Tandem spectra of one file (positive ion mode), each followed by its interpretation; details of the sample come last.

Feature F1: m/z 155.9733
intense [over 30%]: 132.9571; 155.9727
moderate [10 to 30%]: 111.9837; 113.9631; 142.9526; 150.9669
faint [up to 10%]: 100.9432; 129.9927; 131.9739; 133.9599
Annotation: Reads as inorganic or metal-containing ion. Estimated probability 0.80. Observed at 821 s.

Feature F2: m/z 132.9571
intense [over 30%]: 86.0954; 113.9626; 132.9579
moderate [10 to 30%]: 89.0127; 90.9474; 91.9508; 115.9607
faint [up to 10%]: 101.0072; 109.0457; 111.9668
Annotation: Reads as iron adduct ion (FeC2H5O3+). This scan alone may not settle the call. Estimated probability 0.95. Observed at 821 s.

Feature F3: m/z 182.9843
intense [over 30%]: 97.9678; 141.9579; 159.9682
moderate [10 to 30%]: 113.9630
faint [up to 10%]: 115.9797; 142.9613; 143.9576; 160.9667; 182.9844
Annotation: Reads as inorganic or metal-containing ion. Estimated probability 0.80. Observed at 821 s.

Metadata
Sample origin: Mus musculus
Instrument: maXis
Health: autism spectrum disorder model
Data set: CalTech murine model autism study 1st set
Accession: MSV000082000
